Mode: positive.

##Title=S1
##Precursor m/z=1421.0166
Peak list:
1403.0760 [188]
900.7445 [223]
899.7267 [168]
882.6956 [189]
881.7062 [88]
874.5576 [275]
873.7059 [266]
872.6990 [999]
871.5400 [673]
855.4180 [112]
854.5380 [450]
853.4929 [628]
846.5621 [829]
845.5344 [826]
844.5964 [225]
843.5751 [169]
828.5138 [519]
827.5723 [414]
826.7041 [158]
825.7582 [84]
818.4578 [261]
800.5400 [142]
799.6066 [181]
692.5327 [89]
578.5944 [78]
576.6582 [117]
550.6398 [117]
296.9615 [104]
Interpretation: Best ion formula, uncertain: C77H146NO17P2+. The selected precursor is its M+2 isotope peak. RT = 25.1 min

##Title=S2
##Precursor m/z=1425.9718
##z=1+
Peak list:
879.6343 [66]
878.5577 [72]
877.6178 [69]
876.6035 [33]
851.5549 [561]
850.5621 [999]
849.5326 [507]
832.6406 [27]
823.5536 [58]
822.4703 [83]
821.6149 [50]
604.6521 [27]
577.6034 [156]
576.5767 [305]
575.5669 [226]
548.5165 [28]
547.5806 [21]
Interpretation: Best ion formula, uncertain: C77H142NaO17P2+. The selected precursor is its M+2 isotope peak. RT = 25.1 min

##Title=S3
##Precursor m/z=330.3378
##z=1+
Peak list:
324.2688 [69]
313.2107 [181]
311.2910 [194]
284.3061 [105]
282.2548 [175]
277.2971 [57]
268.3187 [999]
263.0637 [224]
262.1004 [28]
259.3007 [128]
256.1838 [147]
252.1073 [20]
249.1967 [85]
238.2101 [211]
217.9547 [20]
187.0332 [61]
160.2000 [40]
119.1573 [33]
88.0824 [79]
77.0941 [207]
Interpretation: Best ion formula, uncertain: C20H44NO2+. RT = 25.2 min

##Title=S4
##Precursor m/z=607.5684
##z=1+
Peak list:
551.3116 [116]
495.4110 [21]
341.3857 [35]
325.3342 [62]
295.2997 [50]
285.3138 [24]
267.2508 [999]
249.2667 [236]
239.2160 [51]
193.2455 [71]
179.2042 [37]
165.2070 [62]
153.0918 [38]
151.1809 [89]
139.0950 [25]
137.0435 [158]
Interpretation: The ion is C39H75O4+. A better scan would help confirm this. Some main peaks are unassigned, so the spectrum may be mixed. RT = 25.2 min

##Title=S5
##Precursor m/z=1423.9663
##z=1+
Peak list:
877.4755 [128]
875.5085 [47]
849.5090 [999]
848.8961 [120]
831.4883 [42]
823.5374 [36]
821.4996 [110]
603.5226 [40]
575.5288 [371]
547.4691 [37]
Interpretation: Best ion formula, uncertain: C77H142NaO17P2+. A better scan would help confirm this. Some main peaks are unassigned, so the spectrum may be mixed. RT = 25.2 min

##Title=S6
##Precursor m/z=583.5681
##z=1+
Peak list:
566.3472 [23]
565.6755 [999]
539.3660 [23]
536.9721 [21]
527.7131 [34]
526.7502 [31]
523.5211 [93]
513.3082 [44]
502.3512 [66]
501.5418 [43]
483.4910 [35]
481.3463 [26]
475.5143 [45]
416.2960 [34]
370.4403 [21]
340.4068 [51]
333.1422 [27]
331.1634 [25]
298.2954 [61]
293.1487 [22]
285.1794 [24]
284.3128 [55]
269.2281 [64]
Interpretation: Best ion formula, uncertain: C37H75O4+. A better scan would help confirm this. Some main peaks are unassigned, so the spectrum may be mixed. RT = 25.2 min

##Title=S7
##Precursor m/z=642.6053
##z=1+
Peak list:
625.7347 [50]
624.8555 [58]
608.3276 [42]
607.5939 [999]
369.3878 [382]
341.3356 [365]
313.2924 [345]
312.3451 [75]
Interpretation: The ion is C39H80NO5+. RT = 25.2 min

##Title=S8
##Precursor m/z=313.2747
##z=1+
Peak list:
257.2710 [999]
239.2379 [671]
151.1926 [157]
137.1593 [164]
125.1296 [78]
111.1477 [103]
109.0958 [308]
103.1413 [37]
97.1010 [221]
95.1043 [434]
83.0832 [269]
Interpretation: Best ion formula, uncertain: C19H37O3+. Some main peaks are unassigned, so the spectrum may be mixed. RT = 25.3 min

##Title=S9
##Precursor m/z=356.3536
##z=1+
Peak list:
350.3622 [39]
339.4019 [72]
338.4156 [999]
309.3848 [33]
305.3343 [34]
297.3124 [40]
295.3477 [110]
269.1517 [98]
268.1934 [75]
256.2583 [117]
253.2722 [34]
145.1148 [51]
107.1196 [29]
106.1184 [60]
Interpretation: Best ion formula, uncertain: C22H46NO2+. Some main peaks are unassigned, so the spectrum may be mixed. RT = 25.3 min

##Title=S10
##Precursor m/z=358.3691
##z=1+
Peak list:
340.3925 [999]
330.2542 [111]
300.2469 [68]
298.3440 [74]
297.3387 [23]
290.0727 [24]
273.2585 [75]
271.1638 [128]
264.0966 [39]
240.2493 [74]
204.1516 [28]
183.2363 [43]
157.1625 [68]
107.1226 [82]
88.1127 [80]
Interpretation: Best ion formula, uncertain: C22H48NO2+. RT = 25.3 min

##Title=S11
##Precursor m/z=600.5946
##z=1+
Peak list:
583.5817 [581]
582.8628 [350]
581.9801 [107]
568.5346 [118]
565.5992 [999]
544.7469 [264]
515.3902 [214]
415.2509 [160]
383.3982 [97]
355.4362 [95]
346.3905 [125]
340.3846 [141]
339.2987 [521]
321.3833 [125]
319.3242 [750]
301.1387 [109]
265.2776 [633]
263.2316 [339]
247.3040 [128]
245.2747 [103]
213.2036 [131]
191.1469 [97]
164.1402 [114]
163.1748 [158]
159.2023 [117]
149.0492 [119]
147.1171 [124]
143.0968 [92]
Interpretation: Best ion formula, uncertain: C37H78NO4+. RT = 25.4 min

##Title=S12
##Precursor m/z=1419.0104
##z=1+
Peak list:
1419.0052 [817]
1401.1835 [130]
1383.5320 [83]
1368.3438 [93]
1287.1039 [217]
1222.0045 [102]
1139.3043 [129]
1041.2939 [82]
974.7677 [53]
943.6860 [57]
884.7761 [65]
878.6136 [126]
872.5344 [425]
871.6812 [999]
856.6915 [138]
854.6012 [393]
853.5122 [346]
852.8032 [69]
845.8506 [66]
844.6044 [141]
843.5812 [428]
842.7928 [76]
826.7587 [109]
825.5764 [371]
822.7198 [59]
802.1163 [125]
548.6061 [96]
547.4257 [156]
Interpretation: Best ion formula, uncertain: C77H146NO17P2+. Some main peaks are unassigned, so the spectrum may be mixed. RT = 25.4 min

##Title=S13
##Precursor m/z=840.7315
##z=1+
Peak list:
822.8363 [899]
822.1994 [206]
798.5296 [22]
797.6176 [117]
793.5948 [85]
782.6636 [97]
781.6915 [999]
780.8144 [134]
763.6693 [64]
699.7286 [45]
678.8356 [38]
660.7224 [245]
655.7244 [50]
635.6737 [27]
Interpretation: Best ion formula, uncertain: C50H98NO8+. RT = 25.4 min

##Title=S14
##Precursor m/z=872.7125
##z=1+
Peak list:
854.8239 [21]
812.4623 [31]
687.7096 [25]
616.6013 [24]
615.5584 [68]
608.4901 [21]
599.6874 [32]
590.5616 [29]
589.6493 [62]
576.6554 [40]
184.0517 [999] "C12H8O2+•"
Interpretation: The ion is C50H99NO8P+. Likely class: Glycerophospholipids. A better scan would help confirm this. RT = 25.4 min

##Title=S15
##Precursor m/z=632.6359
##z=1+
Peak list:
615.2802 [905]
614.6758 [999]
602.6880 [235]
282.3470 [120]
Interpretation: Best ion formula, uncertain: C42H82NO2+. A better scan would help confirm this. Some main peaks are unassigned, so the spectrum may be mixed. RT = 25.4 min

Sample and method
Organism or sample type: Homo sapiens
MS platform: LTQ Orbitrap Velos
Sample metadata: treatment: GFP plasmid; material: cells; time: 48 h; strain: HEK293T
Title: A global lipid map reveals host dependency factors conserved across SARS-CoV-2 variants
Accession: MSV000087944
